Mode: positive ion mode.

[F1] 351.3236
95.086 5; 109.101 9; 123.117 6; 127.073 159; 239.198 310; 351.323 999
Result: C19H39N6+; most likely C19H38N6 as [M+H]+. No structure assigned. Eluted at 1339 s.
Chance of each structure for C19H38N6 [M+H]+: CC(C)(C)CC(C)(C)Nc1nc(N)nc(NC(C)(C)CC(C)(C)C)n1 (in silico) (0.18) | something else (0.82)
Assigned peaks: 351.323 = C19H39N6+ precursor | 239.198 = C11H23N6+

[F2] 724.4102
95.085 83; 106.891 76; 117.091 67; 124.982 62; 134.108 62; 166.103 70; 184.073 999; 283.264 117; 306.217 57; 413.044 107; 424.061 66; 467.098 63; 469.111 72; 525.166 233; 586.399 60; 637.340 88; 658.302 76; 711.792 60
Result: Fragments with one fitting formula: 117.091 C6H13O2+, 95.085 C7H11+. Eluted at 1380 s.

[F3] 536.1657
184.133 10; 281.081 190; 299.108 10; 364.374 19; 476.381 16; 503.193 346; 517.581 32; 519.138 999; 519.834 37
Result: Reads as siloxane background ion. A better scan would help confirm this. Eluted at 1325 s.

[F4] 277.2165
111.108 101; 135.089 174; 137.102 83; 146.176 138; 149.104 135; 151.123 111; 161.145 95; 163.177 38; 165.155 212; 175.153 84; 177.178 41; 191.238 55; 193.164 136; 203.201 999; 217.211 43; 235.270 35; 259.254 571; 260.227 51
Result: Best ion formula, uncertain: C18H29O2+. Some main peaks are unassigned, so the spectrum may be mixed. Eluted at 1288 s.

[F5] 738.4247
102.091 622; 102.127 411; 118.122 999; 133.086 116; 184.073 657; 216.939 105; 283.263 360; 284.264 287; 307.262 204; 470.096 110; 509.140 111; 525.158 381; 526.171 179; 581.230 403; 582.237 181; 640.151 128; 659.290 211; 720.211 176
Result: Fragments with one fitting formula: 118.122 C6H16NO+, 102.127 C6H16N+. Eluted at 1396 s.

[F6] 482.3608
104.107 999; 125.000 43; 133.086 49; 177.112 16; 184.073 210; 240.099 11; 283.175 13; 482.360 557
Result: Likely the lipid LPC O-16:0 (C24H52NO6P, [M+H]+). Eluted at 1284 s.
Assigned peaks: 482.360 = C24H53NO6P+ precursor | 184.073 = C5H15NO4P+ | 125.000 = C2H6O4P+ | 104.107 = C5H14NO+

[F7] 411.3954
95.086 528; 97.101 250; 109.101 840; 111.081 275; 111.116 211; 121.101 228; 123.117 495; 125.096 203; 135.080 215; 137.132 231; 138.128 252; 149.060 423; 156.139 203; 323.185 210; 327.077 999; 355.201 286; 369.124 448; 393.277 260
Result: Fragments with one fitting formula: 156.139 C9H18NO+, 138.128 C9H16N+, 137.132 C10H17+, 123.117 C9H15+, 121.101 C9H13+, 111.116 C8H15+, 109.101 C8H13+, 97.101 C7H13+, 95.086 C7H11+. Eluted at 1436 s.

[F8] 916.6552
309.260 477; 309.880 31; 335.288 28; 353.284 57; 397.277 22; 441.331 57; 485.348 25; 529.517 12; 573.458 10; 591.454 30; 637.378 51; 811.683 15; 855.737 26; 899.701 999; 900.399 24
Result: Best ion formula, uncertain: C46H94NO16+. A better scan would help confirm this. Some main peaks are unassigned, so the spectrum may be mixed. Eluted at 1392 s.

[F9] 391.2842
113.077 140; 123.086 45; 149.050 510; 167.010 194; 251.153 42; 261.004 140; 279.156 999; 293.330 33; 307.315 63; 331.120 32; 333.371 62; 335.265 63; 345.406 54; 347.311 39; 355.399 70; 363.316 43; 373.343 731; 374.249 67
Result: Best ion formula, uncertain: C24H39O4+. Some main peaks are unassigned, so the spectrum may be mixed. Eluted at 1290 s.

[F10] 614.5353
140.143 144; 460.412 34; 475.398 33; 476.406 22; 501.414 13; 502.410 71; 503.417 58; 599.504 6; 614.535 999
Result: Reads as inorganic or metal-containing ion. A better scan would help confirm this. Eluted at 1257 s.

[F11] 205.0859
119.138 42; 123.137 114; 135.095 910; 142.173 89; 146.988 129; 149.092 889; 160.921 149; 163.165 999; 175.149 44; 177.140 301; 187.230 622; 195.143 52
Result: The ion is C12H13O3+. A better scan would help confirm this. Some main peaks are unassigned, so the spectrum may be mixed. Eluted at 1274 s.

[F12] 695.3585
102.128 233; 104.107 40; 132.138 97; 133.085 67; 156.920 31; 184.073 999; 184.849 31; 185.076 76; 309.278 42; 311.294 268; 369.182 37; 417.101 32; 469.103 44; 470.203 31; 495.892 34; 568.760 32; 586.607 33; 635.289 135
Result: Fragments with one fitting formula: 132.138 C7H18NO+, 102.128 C6H16N+. Eluted at 1443 s.

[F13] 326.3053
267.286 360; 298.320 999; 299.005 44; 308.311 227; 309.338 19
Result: The ion is C20H40NO2+. A better scan would help confirm this. Some main peaks are unassigned, so the spectrum may be mixed. Eluted at 1451 s.

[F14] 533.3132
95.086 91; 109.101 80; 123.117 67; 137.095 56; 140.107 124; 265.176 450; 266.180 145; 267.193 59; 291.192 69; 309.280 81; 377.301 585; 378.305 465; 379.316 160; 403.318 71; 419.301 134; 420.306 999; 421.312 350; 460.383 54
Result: Fragments with one fitting formula: 123.117 C9H15+, 109.101 C8H13+, 95.086 C7H11+. Eluted at 1415 s.

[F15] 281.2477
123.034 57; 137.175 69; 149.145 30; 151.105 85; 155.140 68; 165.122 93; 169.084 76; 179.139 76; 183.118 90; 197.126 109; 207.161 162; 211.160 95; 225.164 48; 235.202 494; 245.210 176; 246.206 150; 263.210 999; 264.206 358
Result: The ion is C18H33O2+. A better scan would help confirm this. Some main peaks are unassigned, so the spectrum may be mixed. Eluted at 1300 s.

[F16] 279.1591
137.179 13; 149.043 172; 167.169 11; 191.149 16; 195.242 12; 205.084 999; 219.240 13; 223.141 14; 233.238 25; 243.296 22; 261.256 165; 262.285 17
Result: The ion is C16H23O4+. A better scan would help confirm this. Some main peaks are unassigned, so the spectrum may be mixed. Eluted at 1251 s.

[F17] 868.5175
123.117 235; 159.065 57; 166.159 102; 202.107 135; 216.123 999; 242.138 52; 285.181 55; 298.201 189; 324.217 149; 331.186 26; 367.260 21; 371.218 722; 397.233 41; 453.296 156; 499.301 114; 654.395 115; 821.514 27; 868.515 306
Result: Fragments with one fitting formula: 166.159 C11H20N+, 123.117 C9H15+. Eluted at 1245 s.

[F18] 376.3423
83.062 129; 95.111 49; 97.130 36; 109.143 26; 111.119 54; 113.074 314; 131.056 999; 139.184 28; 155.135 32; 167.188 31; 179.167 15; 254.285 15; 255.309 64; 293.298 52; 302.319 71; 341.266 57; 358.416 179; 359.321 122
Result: Best ion formula, uncertain: C21H46NO4+. A better scan would help confirm this. Eluted at 1448 s.

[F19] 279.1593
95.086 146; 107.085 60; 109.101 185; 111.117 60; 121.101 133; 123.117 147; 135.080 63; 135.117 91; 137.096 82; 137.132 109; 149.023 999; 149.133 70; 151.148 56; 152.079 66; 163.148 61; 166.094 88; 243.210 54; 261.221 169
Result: C16H23O4+; most likely C16H22O4 as [M+H]+. No structure assigned. Likely class: Benzene and substituted derivatives. Eluted at 1310 s.
Chance of each structure for C16H22O4 [M+H]+: Dibutyl phthalate, CCCCOC(=O)c1ccccc1C(=O)OCCCC (0.20) | Diisobutyl phthalate, CC(C)COC(=O)c1ccccc1C(=O)OCC(C)C (0.11) | MEHP, CCCCC(CC)COC(=O)c1ccccc1C(=O)O (0.06) | Octyl hydrogen phthalate, CCCCCCCCOC(=O)c1ccccc1C(=O)O (0.04) | something else (0.59)
Assigned peaks: 163.148 = C12H19+ | 151.148 = C11H19+ | 149.133 = C11H17+ | 149.023 = C8H5O3+ | 137.132 = C10H17+ | 137.096 = C9H13O+ | 135.117 = C10H15+ | 135.080 = C9H11O+ | 123.117 = C9H15+ | 121.101 = C9H13+ | 111.117 = C8H15+ | 109.101 = C8H13+ | 107.085 = C8H11+ | 95.086 = C7H11+

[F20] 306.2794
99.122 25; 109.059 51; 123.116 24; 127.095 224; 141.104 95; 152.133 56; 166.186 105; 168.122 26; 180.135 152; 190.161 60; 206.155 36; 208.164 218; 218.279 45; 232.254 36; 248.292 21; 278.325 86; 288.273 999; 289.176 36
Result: Best ion formula, uncertain: C20H36NO+. Eluted at 1277 s.

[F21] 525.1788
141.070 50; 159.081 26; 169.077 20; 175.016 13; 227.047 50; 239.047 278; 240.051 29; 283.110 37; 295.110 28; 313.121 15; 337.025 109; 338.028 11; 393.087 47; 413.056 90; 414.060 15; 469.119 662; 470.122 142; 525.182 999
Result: C25H35O8P2+; most likely C25H34O8P2 as [M+H]+. No structure assigned. Eluted at 1409 s.
Chance of each structure for C25H34O8P2 [M+H]+: CC(C)(C)c1ccc(OP2(=O)OCC3(CO2)COP(=O)(Oc2ccc(C(C)(C)C)cc2)OC3)cc1 (in silico) (0.12) | CC(C)(C)c1ccccc1OP1(=O)OCC2(CO1)COP(=O)(Oc1ccccc1C(C)(C)C)OC2 (in silico) (0.05) | something else (0.83)
Assigned peaks: 525.182 = C25H35O8P2+ precursor | 469.119 = C21H27O8P2+ | 413.056 = C17H19O8P2+ | 337.025 = C11H15O8P2+ | 239.047 = C11H12O4P+ | 227.047 = C10H12O4P+ | 141.070 = C11H9+

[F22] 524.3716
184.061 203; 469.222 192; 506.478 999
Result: Best ion formula, uncertain: C26H55NO7P+. Some main peaks are unassigned, so the spectrum may be mixed. Eluted at 1420 s.

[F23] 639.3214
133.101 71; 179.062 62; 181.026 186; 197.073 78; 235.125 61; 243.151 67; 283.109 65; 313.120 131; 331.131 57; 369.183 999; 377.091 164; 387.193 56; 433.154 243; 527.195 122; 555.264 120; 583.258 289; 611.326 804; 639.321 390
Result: Losses from the precursor: CO to 611.326, C4H8 to 583.258. Fragments with one fitting formula: 133.101 C10H13+. Eluted at 1344 s.

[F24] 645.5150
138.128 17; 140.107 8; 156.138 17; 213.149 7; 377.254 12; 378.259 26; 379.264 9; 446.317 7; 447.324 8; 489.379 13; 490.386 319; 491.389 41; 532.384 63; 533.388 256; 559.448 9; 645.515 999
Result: Reads as inorganic or metal-containing ion. A better scan would help confirm this. Eluted at 1365 s.

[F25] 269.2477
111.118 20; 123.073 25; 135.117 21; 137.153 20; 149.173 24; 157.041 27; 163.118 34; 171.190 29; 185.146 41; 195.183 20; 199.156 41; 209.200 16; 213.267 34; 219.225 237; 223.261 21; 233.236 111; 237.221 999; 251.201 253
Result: Tentatively the lipid FA 16:1 methyl ester (C17H32O2, [M+H]+). Eluted at 1299 s.
Assigned peaks: 237.221 = C16H29O+

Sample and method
Organism: Homo sapiens
MS platform: LTQ Orbitrap Velos
This injection: time: 36 h; method: lipidomics LC-MS/MS, HSST3 column, positive mode; treatment: mock infection (control); material: primary lung fibroblasts
Study: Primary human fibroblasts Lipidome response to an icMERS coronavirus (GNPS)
